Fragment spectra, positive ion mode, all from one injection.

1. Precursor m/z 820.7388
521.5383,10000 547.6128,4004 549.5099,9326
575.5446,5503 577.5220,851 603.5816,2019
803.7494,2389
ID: Composition C51H98NO6+; not identified further. This scan alone may not settle the call. Eluted at 1628 s.

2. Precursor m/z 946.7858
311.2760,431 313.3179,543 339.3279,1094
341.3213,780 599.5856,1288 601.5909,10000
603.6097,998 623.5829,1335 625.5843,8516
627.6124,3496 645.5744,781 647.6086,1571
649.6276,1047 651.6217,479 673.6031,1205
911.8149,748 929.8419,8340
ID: Likely formula C61H100O6 ([M+NH4]+, ion C61H104NO6+). Eluted at 1629 s.

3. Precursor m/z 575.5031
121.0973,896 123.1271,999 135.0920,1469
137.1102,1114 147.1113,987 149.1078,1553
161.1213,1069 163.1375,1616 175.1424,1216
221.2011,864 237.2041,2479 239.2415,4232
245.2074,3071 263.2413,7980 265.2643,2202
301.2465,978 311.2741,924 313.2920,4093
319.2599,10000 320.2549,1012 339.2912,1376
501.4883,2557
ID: Composition C37H67O4+; not identified further. This scan alone may not settle the call. Eluted at 1637 s.

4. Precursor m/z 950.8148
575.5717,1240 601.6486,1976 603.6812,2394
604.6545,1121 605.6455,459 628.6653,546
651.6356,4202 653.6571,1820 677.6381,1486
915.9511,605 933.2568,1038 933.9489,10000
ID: Best ion formula, uncertain: C61H108NO6+. This scan alone may not settle the call. Eluted at 1653 s.

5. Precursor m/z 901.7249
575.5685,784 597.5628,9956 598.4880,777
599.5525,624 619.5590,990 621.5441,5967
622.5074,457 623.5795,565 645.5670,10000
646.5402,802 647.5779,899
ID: Composition C57H98NaO6+; not identified further. Likely class: Glycerolipids. This scan alone may not settle the call. Eluted at 1631 s.
Peaks: 597.5628 C41H73O2+; 623.5795 C43H75O2+; 647.5779 C45H75O2+

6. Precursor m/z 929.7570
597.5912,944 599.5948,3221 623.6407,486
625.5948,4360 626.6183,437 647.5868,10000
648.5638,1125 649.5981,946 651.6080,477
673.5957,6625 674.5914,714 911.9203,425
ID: Composition C59H102NaO6+; not identified further. This scan alone may not settle the call. Eluted at 1655 s.

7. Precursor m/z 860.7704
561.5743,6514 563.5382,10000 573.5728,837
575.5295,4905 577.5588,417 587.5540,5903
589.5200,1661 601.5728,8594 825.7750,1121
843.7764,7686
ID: Best ion formula, uncertain: C54H102NO6+. Eluted at 1649 s.

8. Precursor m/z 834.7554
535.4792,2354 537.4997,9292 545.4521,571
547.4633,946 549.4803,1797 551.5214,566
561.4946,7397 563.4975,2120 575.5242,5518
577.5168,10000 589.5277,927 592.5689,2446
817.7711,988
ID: Composition C52H100NO6+; not identified further. This scan alone may not settle the call. Eluted at 1656 s.

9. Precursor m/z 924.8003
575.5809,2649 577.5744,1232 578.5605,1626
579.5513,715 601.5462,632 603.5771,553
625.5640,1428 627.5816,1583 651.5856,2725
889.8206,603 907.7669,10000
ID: Composition C59H106NO6+; not identified further. This scan alone may not settle the call. Eluted at 1651 s.

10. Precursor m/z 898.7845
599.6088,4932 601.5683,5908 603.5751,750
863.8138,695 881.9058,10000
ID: Best ion formula, uncertain: C57H104NO6+. Eluted at 1640 s.

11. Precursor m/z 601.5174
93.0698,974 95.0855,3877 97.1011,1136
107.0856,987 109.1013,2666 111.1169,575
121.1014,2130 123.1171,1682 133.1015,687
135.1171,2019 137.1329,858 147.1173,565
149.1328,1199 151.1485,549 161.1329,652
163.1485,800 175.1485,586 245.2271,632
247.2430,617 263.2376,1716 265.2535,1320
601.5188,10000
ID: Likely formula C39H70O5 ([M+H-H2O]+, ion C39H69O4+). Eluted at 1639 s.
Peaks: 93.0698 C7H9+; 95.0855 C7H11+; 97.1011 C7H13+; 107.0856 C8H11+; 109.1013 C8H13+; 111.1169 C8H15+; 121.1014 C9H13+; 123.1171 C9H15+; 133.1015 C10H13+; 135.1171 C10H15+; 137.1329 C10H17+; 147.1173 C11H15+; 149.1328 C11H17+; 151.1485 C11H19+; 161.1329 C12H17+; 163.1485 C12H19+; 175.1485 C13H19+; 245.2271 C18H29+; 247.2430 C18H31+; 263.2376 C18H31O+; 265.2535 C18H33O+; 601.5188 C39H69O4+ precursor

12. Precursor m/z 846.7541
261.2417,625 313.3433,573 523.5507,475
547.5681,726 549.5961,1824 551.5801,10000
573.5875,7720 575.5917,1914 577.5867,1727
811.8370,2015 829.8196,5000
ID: Composition C53H100NO6+; not identified further. This scan alone may not settle the call. Eluted at 1649 s.

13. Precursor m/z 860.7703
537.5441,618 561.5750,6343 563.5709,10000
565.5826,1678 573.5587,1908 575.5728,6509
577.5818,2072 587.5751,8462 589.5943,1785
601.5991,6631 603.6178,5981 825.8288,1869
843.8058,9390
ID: Best ion formula, uncertain: C54H102NO6+. Eluted at 1658 s.

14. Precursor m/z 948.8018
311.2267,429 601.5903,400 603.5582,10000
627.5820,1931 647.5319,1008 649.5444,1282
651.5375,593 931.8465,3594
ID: Best ion formula, uncertain: C61H106NO6+. Eluted at 1651 s.
Peaks: 601.5903 C41H77O2+; 603.5582 C36H75O6+; 649.5444 C43H71NO3+•; 651.5375 C43H71O4+

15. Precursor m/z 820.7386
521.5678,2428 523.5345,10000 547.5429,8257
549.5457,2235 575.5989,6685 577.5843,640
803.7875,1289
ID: Composition C51H98NO6+; not identified further. This scan alone may not settle the call. Eluted at 1636 s.
Peaks: 521.5678 C36H73O+; 547.5429 C37H71O2+

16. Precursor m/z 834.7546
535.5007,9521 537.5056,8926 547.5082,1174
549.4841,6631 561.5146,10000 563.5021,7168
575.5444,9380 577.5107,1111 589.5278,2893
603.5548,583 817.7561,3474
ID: Best ion formula, uncertain: C52H100NO6+. Eluted at 1647 s.

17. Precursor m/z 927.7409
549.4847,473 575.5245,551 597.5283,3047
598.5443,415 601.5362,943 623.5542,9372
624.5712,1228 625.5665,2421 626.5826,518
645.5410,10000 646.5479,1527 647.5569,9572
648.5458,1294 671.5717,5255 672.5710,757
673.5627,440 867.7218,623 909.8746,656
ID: Likely formula C59H100O6 ([M+Na]+, ion C59H100NaO6+). This scan alone may not settle the call. Eluted at 1633 s.
Peaks: 549.4847 C33H66NaO4+; 575.5245 C34H71O6+; 601.5362 C43H69O+; 645.5410 C39H74NaO5+; 647.5569 C39H76NaO5+; 671.5717 C45H76NaO2+; 867.7218 C57H96NaO4+ (loss of C2H4O2)

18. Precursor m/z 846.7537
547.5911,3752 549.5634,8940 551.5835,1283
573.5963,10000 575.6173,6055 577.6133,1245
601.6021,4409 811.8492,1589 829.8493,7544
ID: Best ion formula, uncertain: C53H100NO6+. Eluted at 1641 s.

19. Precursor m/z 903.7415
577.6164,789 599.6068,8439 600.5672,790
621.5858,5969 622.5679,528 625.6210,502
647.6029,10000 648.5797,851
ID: Composition C57H100NaO6+; not identified further. This scan alone may not settle the call. Eluted at 1658 s.

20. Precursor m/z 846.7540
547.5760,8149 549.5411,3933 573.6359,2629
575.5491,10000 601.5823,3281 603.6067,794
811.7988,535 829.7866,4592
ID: Best ion formula, uncertain: C53H100NO6+. Eluted at 1631 s.

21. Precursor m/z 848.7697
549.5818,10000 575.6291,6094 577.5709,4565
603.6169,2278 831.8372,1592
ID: Best ion formula, uncertain: C53H102NO6+. Eluted at 1659 s.

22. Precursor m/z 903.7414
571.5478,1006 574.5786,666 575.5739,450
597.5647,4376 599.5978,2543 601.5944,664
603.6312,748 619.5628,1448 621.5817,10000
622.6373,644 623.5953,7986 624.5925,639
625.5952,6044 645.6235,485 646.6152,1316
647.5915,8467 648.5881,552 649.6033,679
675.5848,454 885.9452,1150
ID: Best ion formula, uncertain: C57H100NaO6+. Eluted at 1649 s.
Peaks: 571.5478 C39H71O2+; 575.5739 C37H76NaO2+; 599.5978 C38H79O4+; 601.5944 C41H77O2+; 619.5628 C38H76NaO4+; 623.5953 C40H79O4+; 625.5952 C43H77O2+

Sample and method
Organism: Homo sapiens
Mass spectrometer: LTQ Velos ETD
Material: blood plasma
Clinical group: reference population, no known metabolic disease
Method: LC-MS/MS lipidomics positive mode
Data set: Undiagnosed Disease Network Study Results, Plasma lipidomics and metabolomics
